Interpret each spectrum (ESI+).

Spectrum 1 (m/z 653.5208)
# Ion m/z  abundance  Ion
81.070  85  C6H9+
83.086  175  C6H11+
85.101  51  C6H13+
91.054  52  C7H7+
93.070  62  C7H9+
95.086  100  C7H11+
97.101  212  C7H13+
99.081  109  C6H11O+
101.096  174  C6H13O+
105.070  76  C8H9+
107.086  95  C8H11+
109.065  55  C7H9O+
109.101  122  C8H13+
111.117  126  C8H15+
113.133  238  C8H17+
115.076  148  C6H11O2+
117.091  999  C6H13O2+
119.085  59  C9H11+
121.101  57  C9H13+
123.117  57  C9H15+
125.096  82  C8H13O+
145.101  54  C11H13+
147.117  61  C11H15+
171.175  107  C11H23O+
175.133  127  C9H19O3+
229.216  83  C14H29O2+
251.182  57
447.350  85
Ion formula probably C35H73O10+. This ion alone may not settle the call. Confidence 0.61. Retention time: 709 s.

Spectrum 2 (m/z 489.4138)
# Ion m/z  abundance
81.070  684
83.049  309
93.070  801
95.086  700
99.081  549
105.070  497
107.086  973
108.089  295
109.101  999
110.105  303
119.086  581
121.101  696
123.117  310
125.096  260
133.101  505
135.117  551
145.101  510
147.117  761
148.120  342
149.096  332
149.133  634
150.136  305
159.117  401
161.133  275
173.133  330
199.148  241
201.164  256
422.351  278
C31H54NO3+; most likely C31H50O3 as [M+NH4]+. No structure assigned. What was isolated is the M+1 isotope of that ion. Confidence 0.87. Retention time: 710 s.

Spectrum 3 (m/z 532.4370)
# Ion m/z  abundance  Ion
81.070  70  C6H9+
83.049  52  C5H7O+
85.065  42  C5H9O+
85.101  43  C6H13+
89.060  132
93.070  87  C7H9+
95.086  67  C7H11+
99.081  999  C6H11O+
105.070  75  C8H9+
107.086  98  C8H11+
109.101  93  C8H13+
119.086  92  C9H11+
121.101  70  C9H13+
131.086  44  C10H11+
133.086  110
133.101  75
135.117  58  C10H15+
145.102  84  C11H13+
147.117  67  C11H15+
149.096  49  C10H13O+
157.101  51  C12H13+
159.117  69  C12H15+
161.133  37
171.117  39
173.133  37
185.133  39
239.149  83
435.369  116
C33H58NO4+; most likely C33H54O4 as [M+NH4]+. No structure assigned. Confidence 0.79. Retention time: 720 s.

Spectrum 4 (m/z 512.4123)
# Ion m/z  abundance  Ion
81.070  606  C6H9+
83.049  378  C5H7O+
89.060  422
93.070  429  C7H9+
95.086  470  C7H11+
99.080  434  C6H11O+
105.070  398  C8H9+
107.086  691  C8H11+
109.101  610  C8H13+
117.091  471  C6H13O2+
119.086  551  C9H11+
121.101  351  C9H13+
123.117  235  C9H15+
131.086  192  C10H11+
133.086  243
133.101  438
135.117  308  C10H15+
145.101  592  C11H13+
147.117  712  C11H15+
149.096  999  C10H13O+
149.133  213  C11H17+
157.102  388  C12H13+
159.117  345  C12H15+
171.117  220  C13H15+
173.133  257  C13H17+
185.133  213  C14H17+
187.148  201  C14H19+
199.149  220  C15H19+
Ion formula probably C33H54NO3+. Confidence 0.65. Retention time: 725 s.

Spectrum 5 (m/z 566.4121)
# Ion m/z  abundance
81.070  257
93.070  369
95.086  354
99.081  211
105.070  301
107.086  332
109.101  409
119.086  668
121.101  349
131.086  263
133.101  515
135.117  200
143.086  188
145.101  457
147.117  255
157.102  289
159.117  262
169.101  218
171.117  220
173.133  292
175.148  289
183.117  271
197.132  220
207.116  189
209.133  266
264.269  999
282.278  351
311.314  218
Fragments with one fitting formula: 173.133 C13H17+, 171.117 C13H15+, 169.101 C13H13+, 159.117 C12H15+, 157.102 C12H13+, 147.117 C11H15+, 145.101 C11H13+, 143.086 C11H11+, 135.117 C10H15+, 131.086 C10H11+, 121.101 C9H13+, 119.086 C9H11+, 109.101 C8H13+, 107.086 C8H11+, 105.070 C8H9+, 99.081 C6H11O+, 95.086 C7H11+, 93.070 C7H9+, 81.070 C6H9+. No confident formula. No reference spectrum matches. Retention time: 730 s.

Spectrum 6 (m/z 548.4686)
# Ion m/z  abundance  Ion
81.070  61  C6H9+
83.086  32
85.065  63  C5H9O+
93.070  90  C7H9+
95.086  81  C7H11+
99.081  999  C6H11O+
105.070  44  C8H9+
107.086  94  C8H11+
109.101  128  C8H13+
117.091  53  C6H13O2+
119.086  58  C9H11+
121.101  58  C9H13+
133.101  62
135.117  81  C10H15+
145.101  48  C11H13+
147.117  42  C11H15+
157.102  34
159.117  42  C12H15+
173.133  34
173.154  30
264.268  35
467.374  146
Ion formula probably C34H62NO4+. Confidence 0.65. Retention time: 735 s.

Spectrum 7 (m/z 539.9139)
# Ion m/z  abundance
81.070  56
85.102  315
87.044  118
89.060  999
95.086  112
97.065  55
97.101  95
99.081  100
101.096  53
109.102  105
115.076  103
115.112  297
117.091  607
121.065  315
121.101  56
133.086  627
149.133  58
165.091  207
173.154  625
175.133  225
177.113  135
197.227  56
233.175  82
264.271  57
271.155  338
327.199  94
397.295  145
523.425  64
Fragments with one fitting formula: 173.154 C10H21O2+, 165.091 C10H13O2+, 149.133 C11H17+, 121.101 C9H13+, 121.065 C8H9O+, 117.091 C6H13O2+, 115.112 C7H15O+, 115.076 C6H11O2+, 109.102 C8H13+, 101.096 C6H13O+, 99.081 C6H11O+, 97.101 C7H13+, 97.065 C6H9O+, 95.086 C7H11+, 89.060 C4H9O2+, 87.044 C4H7O2+, 85.102 C6H13+, 81.070 C6H9+. No confident formula. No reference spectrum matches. Retention time: 748 s.

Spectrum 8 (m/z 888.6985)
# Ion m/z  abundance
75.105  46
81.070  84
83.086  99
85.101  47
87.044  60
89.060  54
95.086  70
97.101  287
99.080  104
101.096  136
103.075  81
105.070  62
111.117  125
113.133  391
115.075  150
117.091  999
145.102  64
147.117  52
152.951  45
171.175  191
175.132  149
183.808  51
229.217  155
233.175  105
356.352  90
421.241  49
Fragments with one fitting formula: 147.117 C11H15+, 117.091 C6H13O2+, 115.075 C6H11O2+, 113.133 C8H17+, 111.117 C8H15+, 105.070 C8H9+, 103.075 C5H11O2+, 101.096 C6H13O+, 99.080 C6H11O+, 97.101 C7H13+, 95.086 C7H11+, 89.060 C4H9O2+, 87.044 C4H7O2+, 83.086 C6H11+. No confident formula. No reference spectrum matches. Retention time: 753 s.

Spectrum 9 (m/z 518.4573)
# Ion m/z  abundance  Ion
81.070  529  C6H9+
93.070  603  C7H9+
95.086  497  C7H11+
99.081  999  C6H11O+
105.070  388  C8H9+
107.086  502  C8H11+
109.101  719  C8H13+
119.086  403  C9H11+
121.101  380  C9H13+
123.117  244  C9H15+
133.102  264
135.117  493  C10H15+
145.102  294  C11H13+
147.117  401  C11H15+
157.102  186  C12H13+
159.117  347  C12H15+
161.133  211  C12H17+
167.143  172  C11H19O+
173.133  270  C13H17+
175.149  156  C13H19+
187.148  148  C14H19+
199.149  181  C15H19+
201.164  153  C15H21+
213.164  184  C16H21+
405.353  242  C30H45+ (loss of C3H15NO3)
411.129  161
431.155  340
449.168  148
Ion formula probably C33H60NO3+. This ion alone may not settle the call. Confidence 0.73. Retention time: 773 s.

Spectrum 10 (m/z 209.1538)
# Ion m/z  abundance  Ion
81.070  126  C6H9+ (loss of C7H12O2)
84.960  999
85.963  147
89.060  181
93.070  247  C7H9+ (loss of C6H12O2)
95.086  182  C7H11+ (loss of C6H10O2)
102.970  229
103.076  259  C5H11O2+ (loss of C8H10)
107.086  263  C8H11+ (loss of C5H10O2)
109.101  122  C8H13+ (loss of C5H8O2)
121.101  273  C9H13+ (loss of C4H8O2)
131.086  138  C10H11+ (loss of C3H10O2)
133.101  121
135.081  142  C9H11O+ (loss of C4H10O)
135.117  227  C10H15+ (loss of C3H6O2)
143.997  287
145.001  167
145.101  179  C11H13+ (loss of C2H8O2)
149.096  296  C10H13O+ (loss of C3H8O)
149.133  199  C11H17+ (loss of C2H4O2)
163.076  129
163.112  216  C11H15O+ (loss of C2H6O)
163.149  130  C12H19+ (loss of CH2O2)
168.139  216
191.070  125
191.107  252
191.143  200  C13H19O+ (loss of H2O)
209.153  249  precursor
Ion formula C13H21O2+; adduct and structure open. Confidence 1.00. Retention time: 810 s.

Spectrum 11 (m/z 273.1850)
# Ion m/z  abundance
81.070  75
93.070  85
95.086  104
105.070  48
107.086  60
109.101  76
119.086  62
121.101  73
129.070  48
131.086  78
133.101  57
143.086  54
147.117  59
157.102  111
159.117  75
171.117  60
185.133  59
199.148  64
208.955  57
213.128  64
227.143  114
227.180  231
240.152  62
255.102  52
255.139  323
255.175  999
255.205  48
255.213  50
Losses from the precursor: H2O to 255.175, CH2O2 to 227.180, C2H6O to 227.143. Fragments with one fitting formula: 171.117 C13H15+, 159.117 C12H15+, 157.102 C12H13+, 147.117 C11H15+, 143.086 C11H11+, 131.086 C10H11+, 121.101 C9H13+, 119.086 C9H11+, 109.101 C8H13+, 107.086 C8H11+, 95.086 C7H11+, 93.070 C7H9+, 81.070 C6H9+. No confident formula. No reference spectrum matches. Retention time: 825 s.

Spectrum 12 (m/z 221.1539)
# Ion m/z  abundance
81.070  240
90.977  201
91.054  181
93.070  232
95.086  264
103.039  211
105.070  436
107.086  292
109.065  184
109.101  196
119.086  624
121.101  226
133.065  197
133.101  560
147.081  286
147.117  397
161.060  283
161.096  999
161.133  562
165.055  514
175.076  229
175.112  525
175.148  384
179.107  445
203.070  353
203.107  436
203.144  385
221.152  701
Losses from the precursor: H2O to 203.144, C3H6 to 179.107, C2H6O to 175.112, C2H4O2 to 161.133. Tentative formulas, best first: C14H21O2+, score 0.91. Under C14H21O2+: main product ions: 203.144 C14H19O+, 179.107 C11H15O2+, 175.148 C13H19+, 175.112 C12H15O+, 161.133 C12H17+, 161.096 C11H13O+, 147.117 C11H15+, 147.081 C10H11O+, 133.065 C9H9O+, 121.101 C9H13+, 119.086 C9H11+, 109.101 C8H13+, 109.065 C7H9O+, 107.086 C8H11+, 105.070 C8H9+, 95.086 C7H11+, 93.070 C7H9+, 91.054 C7H7+, 81.070 C6H9+. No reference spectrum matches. Retention time: 825 s.

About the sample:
Source given for the study: environmental samples
Acquired on: Q Exactive
This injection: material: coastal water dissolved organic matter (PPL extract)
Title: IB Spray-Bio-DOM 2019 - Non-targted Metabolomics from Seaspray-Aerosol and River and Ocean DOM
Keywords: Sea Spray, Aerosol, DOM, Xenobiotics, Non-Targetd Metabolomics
